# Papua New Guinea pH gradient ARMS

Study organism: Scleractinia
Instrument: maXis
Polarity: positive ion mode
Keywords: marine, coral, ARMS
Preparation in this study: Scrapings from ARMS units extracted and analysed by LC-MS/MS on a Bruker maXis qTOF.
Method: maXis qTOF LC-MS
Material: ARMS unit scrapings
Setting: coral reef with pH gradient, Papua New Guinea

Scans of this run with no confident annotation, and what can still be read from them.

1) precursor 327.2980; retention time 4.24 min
91.0565 8
95.0842 6 C7H11+
96.0843 11
98.0962 8 C6H12N+
109.1077 14
112.0752 8 C6H10NO+
119.0836 9 C9H11+
124.1111 24 C8H14N+
139.0766 9 C8H11O2+
147.1129 11 C6H15N2O2+
154.1148 8
154.9312 8
158.9276 8
177.9110 8
182.1892 7 C12H24N+
183.1923 7
188.9501 7
190.9744 7
192.1534 8
206.9270 7
221.0565 9
236.2366 7 C16H30N+ (loss of C3H9NO2)
242.2129 8 C14H28NO2+ (loss of C5H11N)
242.8838 7
242.9118 11
244.8916 8
244.9259 9
249.0325 8
250.2511 100 C17H32N+ (loss of C2H7NO2)
251.2521 27
252.2590 8
262.9366 9
267.2747 19
268.2784 7
310.2736 7 C19H36NO2+ (loss of NH3)
311.2745 9
Best ion formula, uncertain: C19H39N2O2+. This scan alone may not settle the call.

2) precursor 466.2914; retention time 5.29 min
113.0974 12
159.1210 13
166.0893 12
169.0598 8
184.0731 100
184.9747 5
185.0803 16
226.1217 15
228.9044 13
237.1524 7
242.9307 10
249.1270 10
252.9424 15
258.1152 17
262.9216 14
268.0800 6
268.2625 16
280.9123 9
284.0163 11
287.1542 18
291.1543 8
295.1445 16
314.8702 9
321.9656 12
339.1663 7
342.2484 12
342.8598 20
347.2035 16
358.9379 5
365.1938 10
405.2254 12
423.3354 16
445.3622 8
Probably LPC 14:1, C22H44NO7P, as [M+H]+.

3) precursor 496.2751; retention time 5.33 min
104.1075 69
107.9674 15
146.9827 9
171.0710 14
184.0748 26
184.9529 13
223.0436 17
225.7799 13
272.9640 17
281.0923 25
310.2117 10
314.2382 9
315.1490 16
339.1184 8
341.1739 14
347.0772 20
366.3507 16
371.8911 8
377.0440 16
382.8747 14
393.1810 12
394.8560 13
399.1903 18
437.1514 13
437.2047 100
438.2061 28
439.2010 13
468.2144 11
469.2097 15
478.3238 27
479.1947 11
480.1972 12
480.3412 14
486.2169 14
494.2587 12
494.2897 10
Best ion formula, uncertain: C24H44NNaO6P+. This ion alone may not settle the call.

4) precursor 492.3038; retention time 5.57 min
97.0683 5
104.1080 6 C5H14NO+
109.0663 6 C7H9O+
109.1037 6
124.9995 7 C2H6O4P+
137.0938 6 C9H13O+
146.9854 8 C4H4O4P+
158.9605 6
161.1308 7 C12H17+
181.0281 8
184.0725 100 C5H15NO4P+
184.1152 6
185.0735 11
188.9177 6
200.0432 5
217.0866 6 C13H13O3+
220.9302 7
224.9354 6
237.0853 6 C9H18O5P+
237.1067 6
242.9030 6
276.9241 5
285.2455 6
294.8987 6
309.2420 11 C19H33O3+
327.9357 8
332.6776 6
344.1696 5
374.2250 7
401.1976 6
432.3013 6
433.2743 6 C22H42O6P+ (loss of C2H5NO)
439.3561 5
447.2379 6
474.3069 9
477.2110 6
Tentatively the lipid LPC 16:2 (C24H46NO7P, [M+H]+).

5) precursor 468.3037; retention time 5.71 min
104.1075 50 C5H14NO+
133.0992 9 C10H13+
138.1352 8
155.0928 8
181.0256 9 C5H10O5P+
182.0553 9 C5H13NO4P+
184.0727 100 C5H15NO4P+
185.0766 11
187.1468 8 C14H19+
218.1964 9
228.9139 11
251.1231 4
255.1380 12 C17H19O2+
258.1062 12
279.2642 8 C19H35O+
286.2517 5 C20H32N+
291.8923 8
293.0665 6
300.8757 5
310.2336 7
316.0232 8
329.1806 12
332.2932 8
340.8624 10
355.8610 7
366.0089 11
384.8682 8
389.1829 8
407.2399 8
450.3052 9
451.3024 10
465.2747 4
466.2497 8
466.3399 11
468.2971 10
468.3097 7 C22H47NO7P+ precursor
Best ion formula, uncertain: C22H47NO7P+.

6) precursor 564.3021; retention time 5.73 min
104.1069 5 C5H14NO+
119.0870 10 C9H11+
129.0591 6
135.1134 4
145.0982 4
146.9817 100 C2H5NaO4P+
160.1219 4
171.1182 4 C13H15+
173.1321 5 C13H17+
184.0774 4
197.1282 4
201.1619 5
359.2558 33
360.2601 6
381.2389 32
382.2418 8
461.1935 4
505.2346 64 C25H39NaO7P+ (loss of C3H9N)
506.2396 19
Probably LPC 20:5, C28H48NO7P, as [M+Na]+.

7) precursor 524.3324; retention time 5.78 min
104.1104 37
124.9979 13 C2H6O4P+
129.9853 10
146.9848 10 C4H4O4P+
151.0663 9
155.0673 10
168.0774 55 C5H15NO3P+
173.0756 12
184.0119 12
184.0729 100 C5H15NO4P+
185.0792 9
185.9255 9
195.1386 9 C12H19O2+
209.0794 9 C11H13O4+
212.9475 9
236.9281 14
240.1031 7 C15H14NO2+
241.2363 9
251.1156 9
283.1174 9
309.2374 8
333.1629 10 C12H30O8P+
335.2477 10
350.1905 8
359.9595 9
373.2310 8 C16H38O7P+
390.8200 9
397.2316 10 C18H38O7P+
453.2412 11
462.2681 9
464.3457 10
465.2443 11
466.2475 10
508.3202 9
509.3355 10
521.2236 8
Best ion formula, uncertain: C25H51NO8P+.

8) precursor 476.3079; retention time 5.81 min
104.1089 8
105.1100 7
107.9672 7
124.9993 7
137.1283 5
146.9825 7
166.0633 10
184.0700 5
189.0758 7
213.9681 6
214.9211 9
277.1716 5
291.9284 8
292.9290 5
311.0741 7
311.2601 5 C19H35O3+
312.9091 5
352.2457 5
361.1727 6 C15H31NaO6P+
373.2080 7 C17H35NaO5P+
375.9698 5
384.1446 5
387.1501 8
395.9318 7
408.2066 7
409.8126 6
413.2200 7
417.2376 100 C19H39NaO6P+ (loss of C3H9N)
418.2351 12 C18H38NNaO6P+ (loss of C4H10)
418.2659 8
419.2364 7
431.2144 20
438.1957 6
457.2924 6
474.3459 7
476.3055 10 C22H48NNaO6P+ precursor
Tentatively the lipid LPC O-14:0 (C22H48NO6P, [M+Na]+). This scan alone may not settle the call.

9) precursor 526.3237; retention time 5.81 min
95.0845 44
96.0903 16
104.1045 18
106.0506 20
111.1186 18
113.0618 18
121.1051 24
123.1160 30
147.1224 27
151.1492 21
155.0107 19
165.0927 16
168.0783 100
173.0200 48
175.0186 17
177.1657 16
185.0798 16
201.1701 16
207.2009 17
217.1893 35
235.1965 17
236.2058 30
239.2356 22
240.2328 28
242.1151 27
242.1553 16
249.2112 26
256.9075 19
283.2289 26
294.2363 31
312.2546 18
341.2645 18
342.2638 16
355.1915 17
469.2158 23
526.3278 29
Best ion formula, uncertain: C30H46NaO6+. What was isolated is the M+1 isotope of that ion.

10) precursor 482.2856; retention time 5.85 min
104.1083 15 C5H14NO+
107.9634 7
124.9974 6
125.0174 8
148.0052 10
155.0058 8
164.9935 6 C4H6O5P+
168.0779 5 C5H15NO3P+
184.0730 100
185.0781 8
191.1811 9 C14H23+
217.2006 13
221.9455 7
234.9907 8
239.2399 10
240.9589 5
243.1728 8 C17H23O+
249.1523 9
250.2593 8
258.0962 6
281.9976 8
365.1446 8
367.2163 6
389.1961 7
389.8225 7
394.8564 8
395.0146 8
395.8457 7
397.0821 9
398.1695 6
421.1559 5
421.1967 7
431.7964 6
457.2341 6
464.3190 8
466.3650 6
Best ion formula, uncertain: C22H45NO8P+. This ion alone may not settle the call.

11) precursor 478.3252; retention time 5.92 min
65.0193 8
95.0861 7 C7H11+
104.1081 100 C5H14NO+
105.1124 16
105.9914 7
113.1312 8 C8H17+
125.0028 23
141.0505 6
168.0752 7
179.1769 10 C13H23+
184.0739 56
194.9222 7
238.9886 6
258.1101 6
281.0956 7
289.1574 9 C14H26O4P+
297.2405 9 C18H33O3+
299.8298 7
305.1777 6
306.2773 6 C20H36NO+
308.2798 7
313.1349 6
327.1320 8
340.8836 7
343.1361 6
370.1699 6
374.2707 9 C23H36NO3+
374.8523 7
377.8329 7
383.2448 6
396.2296 10
397.8353 9
428.7164 9
433.3855 7
453.1108 7
455.2442 8
Tentatively the lipid LPC 16:0 (C24H50NO7P, [M+H-H2O]+).

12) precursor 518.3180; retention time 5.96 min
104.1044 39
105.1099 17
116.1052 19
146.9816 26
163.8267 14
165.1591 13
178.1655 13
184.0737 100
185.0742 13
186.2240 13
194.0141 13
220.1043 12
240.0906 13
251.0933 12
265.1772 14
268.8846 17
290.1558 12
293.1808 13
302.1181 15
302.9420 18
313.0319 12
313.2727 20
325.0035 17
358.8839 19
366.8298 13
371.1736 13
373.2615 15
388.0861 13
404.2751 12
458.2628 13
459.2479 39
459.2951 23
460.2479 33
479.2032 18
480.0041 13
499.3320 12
Best ion formula, uncertain: C24H50NNaO7P+. This scan alone may not settle the call.

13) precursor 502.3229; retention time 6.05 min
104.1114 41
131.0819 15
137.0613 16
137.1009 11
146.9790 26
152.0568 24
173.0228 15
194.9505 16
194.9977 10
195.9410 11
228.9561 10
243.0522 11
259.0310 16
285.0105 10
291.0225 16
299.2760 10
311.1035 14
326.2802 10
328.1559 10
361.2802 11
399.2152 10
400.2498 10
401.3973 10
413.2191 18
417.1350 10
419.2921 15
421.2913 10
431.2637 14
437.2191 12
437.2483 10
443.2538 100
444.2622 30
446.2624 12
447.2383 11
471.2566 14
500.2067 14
Best ion formula, uncertain: C24H50NNaO6P+. This scan alone may not settle the call.

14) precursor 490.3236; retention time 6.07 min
104.1075 20 C5H14NO+
106.1128 10
108.8880 4
141.0723 6
156.9974 8
159.0262 8
159.1894 5
184.0760 8
211.1607 5
234.0710 12
237.0798 4
268.8735 8
300.9176 7
316.0450 6
316.2856 6 C18H38NO3+
333.1469 6
343.1965 5
354.9011 8
355.2086 9
387.2351 9
421.2663 8
431.0207 5
431.1612 4
431.2531 100 C20H41NaO6P+ (loss of C3H9N)
432.0750 5
432.2575 36
432.4474 5
433.2568 13
433.2879 8
457.1591 5
458.8414 6
467.1921 5
488.2926 9
490.3231 6 C23H50NNaO6P+ precursor
Tentatively the lipid LPC O-15:0 (C23H50NO6P, [M+Na]+).

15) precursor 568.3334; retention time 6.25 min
104.1086 65 C5H14NO+
107.0866 13 C8H11+
125.0088 19
146.9837 36 C4H4O4P+
184.0713 60
205.1852 11
212.0638 10
220.9332 14
226.9538 28
243.2914 11
245.0045 13
259.0793 13
278.8887 12
293.1111 11
307.1917 13 C18H27O4+
332.8706 15
363.2963 12
366.2797 13
366.8512 15
367.3317 19
371.1751 15
373.2101 13
384.7007 15
385.2670 11
445.2712 17
446.8853 14
451.8255 15
465.1549 11
483.3967 11
507.3185 12 C27H49NaO5P+ (loss of CH3NO2)
509.2666 100 C25H43NaO7P+ (loss of C3H9N)
510.2754 18
511.2870 13
549.0888 11
558.8270 12
568.3286 13
Best ion formula, uncertain: C28H52NNaO7P+. This scan alone may not settle the call.

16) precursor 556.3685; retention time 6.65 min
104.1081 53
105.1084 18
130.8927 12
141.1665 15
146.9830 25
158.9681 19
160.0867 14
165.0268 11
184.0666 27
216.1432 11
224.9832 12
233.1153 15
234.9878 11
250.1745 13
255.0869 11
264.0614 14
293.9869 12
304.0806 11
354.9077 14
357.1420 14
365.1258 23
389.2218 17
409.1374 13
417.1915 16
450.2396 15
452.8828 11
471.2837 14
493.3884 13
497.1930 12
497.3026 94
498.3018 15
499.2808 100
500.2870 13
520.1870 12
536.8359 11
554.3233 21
Best ion formula, uncertain: C28H56NNaO6P+. This ion alone may not settle the call.
